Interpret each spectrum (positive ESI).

Scan(Id=1, Precursor=361.1929, ChargeState="1+", mz=[249.067, 305.130, 361.193], intensity=[22.17, 85.16, 100.00], label=["C13H14O3P+", "C17H22O3P+", "C21H30O3P+ (precursor)"])
-> Ion C21H30O3P+, likely [M+H]+ of C21H29O3P; structure open. Class: Benzene and substituted derivatives. Elutes at 38.5 min.
Candidates for C21H29O3P [M+H]+, with the chance of each: CC(C)(C)c1ccc(OP(C)(=O)Oc2ccc(C(C)(C)C)cc2)cc1 (20%) | CC(C)(C)c1ccccc1OP(C)(=O)Oc1ccccc1C(C)(C)C (in silico) (4%) | none of these (76%)

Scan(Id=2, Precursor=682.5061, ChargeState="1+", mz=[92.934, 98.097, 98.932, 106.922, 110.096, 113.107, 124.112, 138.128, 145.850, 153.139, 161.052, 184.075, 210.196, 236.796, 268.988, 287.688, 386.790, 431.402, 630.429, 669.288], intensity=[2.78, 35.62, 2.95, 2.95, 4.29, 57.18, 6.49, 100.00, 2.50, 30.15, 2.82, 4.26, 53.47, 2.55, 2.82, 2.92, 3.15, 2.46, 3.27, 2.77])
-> Fragments with one fitting formula: 153.139 C9H17N2+, 138.128 C9H16N+, 124.112 C8H14N+, 113.107 C6H13N2+, 98.097 C6H12N+. No confident formula. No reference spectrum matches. Elutes at 38.6 min.

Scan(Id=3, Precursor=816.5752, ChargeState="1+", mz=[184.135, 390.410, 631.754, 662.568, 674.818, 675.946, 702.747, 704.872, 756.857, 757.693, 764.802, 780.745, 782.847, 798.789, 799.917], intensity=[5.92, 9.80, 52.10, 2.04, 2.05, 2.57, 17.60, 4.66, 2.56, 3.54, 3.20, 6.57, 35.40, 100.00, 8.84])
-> Best ion formula, uncertain: C44H83NO10P+. This scan alone may not settle the call. Some main peaks are unassigned, so the spectrum may be mixed. Elutes at 38.6 min.

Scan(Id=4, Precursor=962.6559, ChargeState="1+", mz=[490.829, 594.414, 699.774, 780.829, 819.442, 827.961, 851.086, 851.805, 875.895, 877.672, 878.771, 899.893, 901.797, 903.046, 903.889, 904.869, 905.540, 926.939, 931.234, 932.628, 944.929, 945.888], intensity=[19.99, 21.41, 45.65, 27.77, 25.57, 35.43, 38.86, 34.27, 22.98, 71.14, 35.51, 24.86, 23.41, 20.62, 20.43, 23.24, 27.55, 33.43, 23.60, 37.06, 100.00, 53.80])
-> Best ion formula, uncertain: C58H94NO6P2+. Another ion of the same compound would help confirm this. Some main peaks are unassigned, so the spectrum may be mixed. Elutes at 38.7 min.

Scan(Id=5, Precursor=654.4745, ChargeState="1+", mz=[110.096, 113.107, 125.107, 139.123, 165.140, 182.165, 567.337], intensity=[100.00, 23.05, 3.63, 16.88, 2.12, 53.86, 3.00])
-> Fragments with one fitting formula: 139.123 C8H15N2+, 113.107 C6H13N2+, 110.096 C7H12N+. No confident formula. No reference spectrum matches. Elutes at 38.9 min.

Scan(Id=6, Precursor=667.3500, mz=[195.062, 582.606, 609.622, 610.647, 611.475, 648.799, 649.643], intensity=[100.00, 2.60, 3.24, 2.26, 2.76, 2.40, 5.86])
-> Candidate ion formulas, none certain: C29H56NaO15+ (score 0.09, explains 41%). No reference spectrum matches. Elutes at 38.9 min.

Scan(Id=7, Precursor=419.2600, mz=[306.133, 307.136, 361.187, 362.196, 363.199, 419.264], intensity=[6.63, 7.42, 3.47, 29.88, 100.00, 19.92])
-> Neutral losses: C4H8 to 363.199. Candidate ion formulas, none certain: C25H39O3S+ (score 0.27, explains 54%). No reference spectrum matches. Elutes at 38.9 min.

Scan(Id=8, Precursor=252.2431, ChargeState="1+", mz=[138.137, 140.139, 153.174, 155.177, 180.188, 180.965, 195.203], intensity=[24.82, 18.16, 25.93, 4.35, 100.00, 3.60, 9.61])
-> Ion C15H30N3+, likely [M+H]+ of C15H29N3; structure open. This scan alone may not settle the call. Elutes at 39.1 min.

Scan(Id=9, Precursor=381.3800, mz=[309.326, 332.331, 349.358, 352.357, 381.384], intensity=[100.00, 3.68, 88.92, 5.51, 37.16], label=["C20H41N2+", "", "C23H45N2+", "C23H46NO+", "C24H49N2O+ (precursor)"])
-> Best ion formula, uncertain: C24H49N2O+. Elutes at 39.1 min.

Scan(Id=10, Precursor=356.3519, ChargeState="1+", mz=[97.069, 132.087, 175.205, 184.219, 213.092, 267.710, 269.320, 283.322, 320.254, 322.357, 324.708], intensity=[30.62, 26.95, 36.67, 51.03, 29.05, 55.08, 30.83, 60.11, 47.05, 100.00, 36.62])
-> The ion is C22H46NO2+. Some main peaks are unassigned, so the spectrum may be mixed. Elutes at 39.1 min.

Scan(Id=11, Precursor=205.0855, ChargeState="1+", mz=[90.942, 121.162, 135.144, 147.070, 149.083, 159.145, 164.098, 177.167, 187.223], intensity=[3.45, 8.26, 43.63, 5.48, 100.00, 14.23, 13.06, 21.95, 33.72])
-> Best ion formula, uncertain: C12H13O3+. This scan alone may not settle the call. Some main peaks are unassigned, so the spectrum may be mixed. Elutes at 39.1 min.

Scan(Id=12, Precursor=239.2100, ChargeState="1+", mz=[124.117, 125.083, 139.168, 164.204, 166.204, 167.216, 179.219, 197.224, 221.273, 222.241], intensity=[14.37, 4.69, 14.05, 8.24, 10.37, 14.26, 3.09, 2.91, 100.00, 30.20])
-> The ion is C14H27N2O+. This scan alone may not settle the call. Some main peaks are unassigned, so the spectrum may be mixed. Elutes at 39.3 min.

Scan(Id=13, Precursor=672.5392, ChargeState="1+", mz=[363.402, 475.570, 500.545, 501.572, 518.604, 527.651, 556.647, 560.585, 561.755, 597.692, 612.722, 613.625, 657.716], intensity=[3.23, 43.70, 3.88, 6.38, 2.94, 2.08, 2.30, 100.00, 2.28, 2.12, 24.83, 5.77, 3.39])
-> Likely inorganic or metal-containing ion. This scan alone may not settle the call. Elutes at 39.4 min.

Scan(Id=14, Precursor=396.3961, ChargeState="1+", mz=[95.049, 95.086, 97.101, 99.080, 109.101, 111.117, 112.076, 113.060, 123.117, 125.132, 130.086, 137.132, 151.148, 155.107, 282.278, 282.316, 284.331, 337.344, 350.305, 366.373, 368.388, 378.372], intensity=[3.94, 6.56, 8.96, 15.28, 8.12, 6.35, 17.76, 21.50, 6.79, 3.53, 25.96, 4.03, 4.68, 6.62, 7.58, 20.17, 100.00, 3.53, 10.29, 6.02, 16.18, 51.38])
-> Fragments with one fitting formula: 155.107 C9H15O2+, 123.117 C9H15+, 111.117 C8H15+, 109.101 C8H13+, 97.101 C7H13+, 95.086 C7H11+. No confident formula. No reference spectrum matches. Elutes at 39.4 min.

Scan(Id=15, Precursor=473.3173, ChargeState="1+", mz=[305.130, 361.193, 417.255, 473.318], intensity=[3.05, 37.99, 87.01, 100.00], label=["", "C21H30O3P+", "C25H38O3P+", "C29H46O3P+ (precursor)"])
-> Ion C29H46O3P+, likely [M+H]+ of C29H45O3P; structure open. Class: Benzene and substituted derivatives. Elutes at 39.4 min.
Candidates for C29H45O3P [M+H]+, with the chance of each: CC(C)(C)c1ccc(OP(C)(=O)Oc2ccc(C(C)(C)C)cc2C(C)(C)C)c(C(C)(C)C)c1 (30%) | bis(2,4-ditert-butylphenyl) methyl phosphite, COP(Oc1ccc(C(C)(C)C)cc1C(C)(C)C)Oc1ccc(C(C)(C)C)cc1C(C)(C)C (11%) | Cc1cc(C(C)(C)C)c(OP(O)Oc2ccc(C(C)(C)C)cc2C(C)(C)C)c(C(C)(C)C)c1 (4%) | Cc1cc(C(C)(C)C)cc(C(C)(C)C)c1OP(O)Oc1ccc(C(C)(C)C)cc1C(C)(C)C (3%) | none of these (52%)

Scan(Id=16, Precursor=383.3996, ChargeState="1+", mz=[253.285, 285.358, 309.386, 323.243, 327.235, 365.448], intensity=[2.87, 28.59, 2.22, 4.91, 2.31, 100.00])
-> The ion is C24H51N2O+. This scan alone may not settle the call. Some main peaks are unassigned, so the spectrum may be mixed. Elutes at 39.4 min.

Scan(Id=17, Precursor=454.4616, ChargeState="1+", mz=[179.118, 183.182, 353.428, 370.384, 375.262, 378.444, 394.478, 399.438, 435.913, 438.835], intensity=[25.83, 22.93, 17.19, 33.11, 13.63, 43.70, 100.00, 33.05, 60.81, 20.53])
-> The ion is C29H60NO2+. This scan alone may not settle the call. Elutes at 39.5 min.

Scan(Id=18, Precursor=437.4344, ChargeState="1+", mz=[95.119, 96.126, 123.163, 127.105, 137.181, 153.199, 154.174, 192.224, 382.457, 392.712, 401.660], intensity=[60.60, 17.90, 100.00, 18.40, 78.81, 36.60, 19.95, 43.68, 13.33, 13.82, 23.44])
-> Best ion formula, uncertain: C29H57O2+. This scan alone may not settle the call. Some main peaks are unassigned, so the spectrum may be mixed. Elutes at 39.5 min.

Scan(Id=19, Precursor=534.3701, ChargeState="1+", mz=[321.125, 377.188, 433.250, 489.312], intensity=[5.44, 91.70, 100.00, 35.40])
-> Neutral losses: C2H7N to 489.312. Candidate ion formulas, none certain: C31H53NO4P+ (score 0.29, explains 100%). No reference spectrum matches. Elutes at 39.5 min.

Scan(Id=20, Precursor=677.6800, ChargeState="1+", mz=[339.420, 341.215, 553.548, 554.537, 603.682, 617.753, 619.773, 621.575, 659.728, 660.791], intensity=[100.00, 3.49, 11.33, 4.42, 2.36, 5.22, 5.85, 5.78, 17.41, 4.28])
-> Likely inorganic or metal-containing ion. Elutes at 39.6 min.

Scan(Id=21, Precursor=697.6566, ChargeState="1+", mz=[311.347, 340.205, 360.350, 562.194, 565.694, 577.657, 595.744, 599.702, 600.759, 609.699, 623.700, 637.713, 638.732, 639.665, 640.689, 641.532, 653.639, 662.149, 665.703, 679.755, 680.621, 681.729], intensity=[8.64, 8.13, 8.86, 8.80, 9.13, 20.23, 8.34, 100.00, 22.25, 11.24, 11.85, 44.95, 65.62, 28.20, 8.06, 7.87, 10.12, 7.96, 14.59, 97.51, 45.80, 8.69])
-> Likely inorganic or metal-containing ion. Elutes at 39.6 min.

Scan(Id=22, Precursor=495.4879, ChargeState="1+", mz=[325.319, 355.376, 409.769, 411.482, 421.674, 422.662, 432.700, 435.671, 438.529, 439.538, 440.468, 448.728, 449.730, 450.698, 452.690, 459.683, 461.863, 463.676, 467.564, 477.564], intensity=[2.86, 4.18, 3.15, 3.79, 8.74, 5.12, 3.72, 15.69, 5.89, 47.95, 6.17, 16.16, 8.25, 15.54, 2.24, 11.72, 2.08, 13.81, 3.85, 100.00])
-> Best ion formula, uncertain: C31H63N2O2+. This scan alone may not settle the call. Some main peaks are unassigned, so the spectrum may be mixed. Elutes at 39.7 min.

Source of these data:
Organism: Homo sapiens
MS platform: LTQ Orbitrap Velos
Study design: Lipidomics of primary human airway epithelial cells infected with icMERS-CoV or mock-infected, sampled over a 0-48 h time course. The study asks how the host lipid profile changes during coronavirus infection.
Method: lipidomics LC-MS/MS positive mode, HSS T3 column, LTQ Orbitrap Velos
Material: primary human airway epithelial cells
Treatment: icMERS-CoV infection
Time: 24 h
Study: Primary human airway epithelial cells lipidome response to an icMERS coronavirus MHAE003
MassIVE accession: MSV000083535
